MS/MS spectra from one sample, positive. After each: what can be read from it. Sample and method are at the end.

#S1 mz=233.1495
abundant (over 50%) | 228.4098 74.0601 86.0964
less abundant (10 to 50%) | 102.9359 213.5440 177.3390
Ion formula C10H21N2O4+; adduct and structure open. Some main peaks are unassigned, so the spectrum may be mixed. Elutes at 3.1 min. CE 50.

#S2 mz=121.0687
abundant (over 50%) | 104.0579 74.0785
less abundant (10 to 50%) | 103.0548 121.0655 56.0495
Ion formula C4H10NO3+; adduct and structure open. The selected precursor is its M+1 isotope peak. The spectrum may be mixed. Elutes at 2.9 min. CE 50.

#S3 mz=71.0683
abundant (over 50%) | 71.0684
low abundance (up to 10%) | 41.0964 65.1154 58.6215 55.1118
Ion formula C4H8N+; adduct and structure open. The selected precursor is its M+1 isotope peak. Elutes at 3.2 min. CE 50.

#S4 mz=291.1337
abundant (over 50%) | 98.0964 [C6H12N+]
less abundant (10 to 50%) | 70.0652 [C4H8N+] 98.0602 [C5H8NO+]
low abundance (up to 10%) | 83.9535
C15H19N2O4+; most likely C15H18N2O4 as [M+H]+. No structure assigned. Estimated probability 0.88. The spectrum may be mixed. Elutes at 3.2 min. CE 50.

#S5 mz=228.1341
abundant (over 50%) | 211.1443 99.0919 [C5H11N2+] 84.0809 [C5H10N+] 127.0867 [C6H11N2O+]
less abundant (10 to 50%) | 72.0807 [C4H10N+] 183.1496 112.0756 [C6H10NO+] 85.0398 [C3H5N2O+] 70.0651 [C4H8N+] 99.0555 [C4H7N2O+]
Ion formula C10H18N3O3+; adduct and structure open. This ion alone may not settle the call. Estimated probability 0.97. The spectrum may be mixed. Elutes at 3.2 min. CE 50.

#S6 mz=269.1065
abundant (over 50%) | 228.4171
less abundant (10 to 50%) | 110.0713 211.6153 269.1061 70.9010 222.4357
Ion formula C11H17N4O2S+; adduct and structure open. A better scan would help confirm this. Some main peaks are unassigned, so the spectrum may be mixed. Elutes at 3.2 min. CE 50.

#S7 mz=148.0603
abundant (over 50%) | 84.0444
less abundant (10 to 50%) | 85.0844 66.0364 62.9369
C5H10NO4+; most likely C5H9NO4 as [M+H]+. No structure assigned. Some main peaks are unassigned, so the spectrum may be mixed. The spectrum may be mixed. Elutes at 3.1 min. CE 50.

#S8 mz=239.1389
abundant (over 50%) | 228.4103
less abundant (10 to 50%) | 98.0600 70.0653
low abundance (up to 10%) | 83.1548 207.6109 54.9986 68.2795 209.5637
Best ion formula, uncertain: C12H19N2O3+. Some main peaks are unassigned, so the spectrum may be mixed. Elutes at 3.0 min. CE 50.

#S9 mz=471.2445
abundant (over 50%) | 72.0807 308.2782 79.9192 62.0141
Best ion formula, uncertain: C21H35N4O8+. A better scan would help confirm this. Some main peaks are unassigned, so the spectrum may be mixed. Elutes at 2.9 min. CE 50.

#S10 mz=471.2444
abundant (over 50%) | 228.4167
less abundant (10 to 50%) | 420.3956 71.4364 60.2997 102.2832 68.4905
Best ion formula, uncertain: C21H35N4O8+. A better scan would help confirm this. Some main peaks are unassigned, so the spectrum may be mixed. Elutes at 3.0 min. CE 50.

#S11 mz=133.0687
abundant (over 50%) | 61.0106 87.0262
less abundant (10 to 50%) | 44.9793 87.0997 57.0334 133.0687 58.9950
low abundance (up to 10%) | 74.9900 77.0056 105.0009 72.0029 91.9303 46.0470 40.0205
Ion formula C5H10NO3+; adduct and structure open. The selected precursor is its M+1 isotope peak. The spectrum may be mixed. Elutes at 2.8 min. CE 50.

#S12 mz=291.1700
abundant (over 50%) | 98.0964 [C6H12N+]
less abundant (10 to 50%) | 228.4161
low abundance (up to 10%) | 144.3400 131.2007 92.6303 140.9261 64.1023
[M+H]+ of C16H22N2O3; best candidate, uncertain: ethyl piperidinoacetylaminobenzoate, CCOC(=O)c1ccc(NC(=O)CN2CCCCC2)cc1. A better scan would help confirm this. Estimated probability 0.58. Elutes at 3.2 min. CE 50.
Possible structures for C16H22N2O3 [M+H]+ (probability): ethyl piperidinoacetylaminobenzoate, CCOC(=O)c1ccc(NC(=O)CN2CCCCC2)cc1, p=0.58; CN1CCCCC1C(=O)NC(Cc1ccccc1)C(=O)O, p=0.05; other, p=0.37

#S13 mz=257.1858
abundant (over 50%) | 98.0965 [C6H12N+] 98.0601 [C5H8NO+] 70.0651 [C4H8N+]
less abundant (10 to 50%) | 126.0553 [C6H8NO2+] 131.1370
Best ion formula, uncertain: C13H25N2O3+. Estimated probability 0.83. The spectrum may be mixed. Elutes at 3.2 min. CE 50.

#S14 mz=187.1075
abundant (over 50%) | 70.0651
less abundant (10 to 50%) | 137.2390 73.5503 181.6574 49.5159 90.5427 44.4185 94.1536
Ion formula C8H15N2O3+; adduct and structure open. A better scan would help confirm this. Some main peaks are unassigned, so the spectrum may be mixed. Elutes at 3.2 min. CE 50.

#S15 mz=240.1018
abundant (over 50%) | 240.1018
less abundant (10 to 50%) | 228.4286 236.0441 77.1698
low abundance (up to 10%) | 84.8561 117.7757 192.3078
Ion formula C15H14NO2+; adduct and structure open. A better scan would help confirm this. Elutes at 3.0 min. CE 50.

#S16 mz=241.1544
abundant (over 50%) | 228.4106 72.0806 [C4H10N+]
less abundant (10 to 50%) | 70.0651 [C4H8N+] 86.0966 [C5H12N+] 57.2427 147.2218 150.6495 193.3003
Ion formula C12H21N2O3+; adduct and structure open. Estimated probability 0.99. Elutes at 3.2 min. CE 50.

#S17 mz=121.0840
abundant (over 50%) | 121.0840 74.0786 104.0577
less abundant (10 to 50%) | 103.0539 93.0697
Ion formula C8H10N+; adduct and structure open. The selected precursor is its M+1 isotope peak. The spectrum may be mixed. Elutes at 3.2 min. CE 50.

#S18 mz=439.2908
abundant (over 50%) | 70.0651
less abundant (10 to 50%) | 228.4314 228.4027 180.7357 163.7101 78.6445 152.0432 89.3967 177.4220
Ion formula C22H39N4O5+; adduct and structure open. A better scan would help confirm this. Some main peaks are unassigned, so the spectrum may be mixed. Elutes at 2.8 min. CE 50.

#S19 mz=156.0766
abundant (over 50%) | 110.0709 [C5H8N3+ loss of CH2O2]
less abundant (10 to 50%) | 67.4162 55.8760 93.8314
Ion formula C6H10N3O2+; adduct and structure open. A better scan would help confirm this. Estimated probability 0.98. Elutes at 3.1 min. CE 50.
Possible structures for C6H9N3O2 [M+H]+ (probability): histidine, NC(Cc1c[nH]cn1)C(=O)O, p=0.14; other, p=0.86

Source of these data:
Source: Escherichia coli
Instrument: Thermo Orbitrap Exploris 240
Material: culture supernatant
Dose: 4x MIC
Strain: clinical isolate
Time: 4 h
Project: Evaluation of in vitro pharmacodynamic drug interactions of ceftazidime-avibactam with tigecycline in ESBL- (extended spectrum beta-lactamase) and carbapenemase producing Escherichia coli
